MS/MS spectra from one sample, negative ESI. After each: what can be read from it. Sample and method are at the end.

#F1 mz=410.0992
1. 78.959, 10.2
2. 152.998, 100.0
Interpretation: Formula candidates: C20H19ClF2NO4- (score 0.28, explains 94%). Retention 374 s.

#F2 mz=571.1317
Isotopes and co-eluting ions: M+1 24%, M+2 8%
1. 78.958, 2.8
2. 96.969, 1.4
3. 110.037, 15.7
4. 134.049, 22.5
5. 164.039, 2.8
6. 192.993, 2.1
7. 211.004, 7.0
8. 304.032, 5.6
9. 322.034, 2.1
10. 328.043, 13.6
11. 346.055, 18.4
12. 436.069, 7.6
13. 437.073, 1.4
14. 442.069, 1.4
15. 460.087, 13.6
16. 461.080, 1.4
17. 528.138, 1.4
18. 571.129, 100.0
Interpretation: Tentatively Nc1ccn(C2OC(COP(=O)(O)OC3C(CO)OC(n4cnc5c(N)ncnc54)C3O)C(O)C2O)c(=O)n1 or a related isomer (C19H25N8O11P, [M-H]-). (p = 0.52). Retention 374 s.
Peak assignments: 78.958 = O3P- | 96.969 = H2O4P- | 436.069 = C16H15N5O8P- | 571.129 = C19H24N8O11P- precursor
Candidates for C19H25N8O11P [M-H]-, with the chance of each: CpA, Nc1ccn(C2OC(CO)C(OP(=O)(O)OCC3OC(n4cnc5c(N)ncnc54)C(O)C3O)C2O)c(=O)n1: 12% | Nc1ccn(C2OC(COP(=O)(O)OC3C(CO)OC(n4cnc5c(N)ncnc54)C3O)C(O)C2O)c(=O)n1: 8% | Nc1ccn(C2OC(CO)C(O)C2OP(=O)(O)OCC2OC(n3cnc4c(N)ncnc43)C(O)C2O)c(=O)n1: 4% | Nc1ccn(C2OC(COP(=O)(O)OC3C(O)C(CO)OC3n3cnc4c(N)ncnc43)C(O)C2O)c(=O)n1: 3% | other: 73%

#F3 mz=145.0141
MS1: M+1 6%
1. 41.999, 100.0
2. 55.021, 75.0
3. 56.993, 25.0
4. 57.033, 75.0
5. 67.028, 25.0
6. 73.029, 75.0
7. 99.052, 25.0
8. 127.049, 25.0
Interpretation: C5H5O5-; most likely C5H6O5 as [M-H]-. No structure assigned. Some main peaks are unassigned, so the spectrum may be mixed. Retention 374 s.

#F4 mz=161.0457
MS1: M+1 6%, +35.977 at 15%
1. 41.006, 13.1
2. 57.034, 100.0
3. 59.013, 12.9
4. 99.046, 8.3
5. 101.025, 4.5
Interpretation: C6H9O5-; most likely C6H10O5 as [M-H]-. No structure assigned. (p = 0.89). Retention 375 s.
Peak assignments: 57.034 = C3H5O- | 59.013 = C2H3O2- | 99.046 = C5H7O2- (loss of CH2O3) | 101.025 = C4H5O3- (loss of C2H4O2)
Candidates for C6H10O5 [M-H]-, with the chance of each: Meglutol, CC(O)(CC(=O)O)CC(=O)O: 31% | 3-Hydroxyadipic acid, O=C(O)CCC(O)CC(=O)O: 4% | other: 65%

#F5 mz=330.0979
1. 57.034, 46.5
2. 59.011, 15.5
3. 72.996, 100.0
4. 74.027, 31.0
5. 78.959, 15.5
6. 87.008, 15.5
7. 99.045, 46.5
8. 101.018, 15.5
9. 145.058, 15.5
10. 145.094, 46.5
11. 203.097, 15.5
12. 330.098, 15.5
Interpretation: Low-mass fragments fit 87.008 C3H3O3-, 57.034 C3H5O-. Retention 375 s.

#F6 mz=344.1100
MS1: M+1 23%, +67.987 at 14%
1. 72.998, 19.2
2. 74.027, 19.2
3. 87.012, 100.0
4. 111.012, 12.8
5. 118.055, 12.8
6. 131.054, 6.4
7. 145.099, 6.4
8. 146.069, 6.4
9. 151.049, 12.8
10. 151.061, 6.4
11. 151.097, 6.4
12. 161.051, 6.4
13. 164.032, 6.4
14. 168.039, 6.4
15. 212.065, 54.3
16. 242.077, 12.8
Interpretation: Tentative composition C13H18N3O8-. A better scan would help confirm this. (p = 0.69). Retention 375 s.
Peak assignments: 145.099 = C6H13N2O2- | 151.061 = C5H11O5- | 164.032 = C3H6N3O5- | 242.077 = C9H12N3O5-

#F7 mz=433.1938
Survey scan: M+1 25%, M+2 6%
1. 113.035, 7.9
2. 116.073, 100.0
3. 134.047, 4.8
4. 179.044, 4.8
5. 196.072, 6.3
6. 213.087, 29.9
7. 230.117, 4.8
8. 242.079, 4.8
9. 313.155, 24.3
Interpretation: C17H29N4O9-; most likely C17H30N4O9 as [M-H]-. No structure assigned. (p = 0.74). Retention 375 s.
Peak assignments: 113.035 = C4H5N2O2- | 116.073 = C5H10NO2- | 134.047 = C4H8NO4- | 196.072 = C8H10N3O3- | 213.087 = C9H13N2O4-

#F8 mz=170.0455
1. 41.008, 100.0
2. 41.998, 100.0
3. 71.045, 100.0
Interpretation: Tentative composition C7H8NO4-. May be an in-source fragment. Some main peaks are unassigned, so the spectrum may be mixed. Retention 376 s.

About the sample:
Sample origin: Homo sapiens
Acquired on: ABI Sciex 6600 TripleTOF
Strain: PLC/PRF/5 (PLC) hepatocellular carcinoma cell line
Genotype: circLARP2 knockout
Material: Cultured cells
Sample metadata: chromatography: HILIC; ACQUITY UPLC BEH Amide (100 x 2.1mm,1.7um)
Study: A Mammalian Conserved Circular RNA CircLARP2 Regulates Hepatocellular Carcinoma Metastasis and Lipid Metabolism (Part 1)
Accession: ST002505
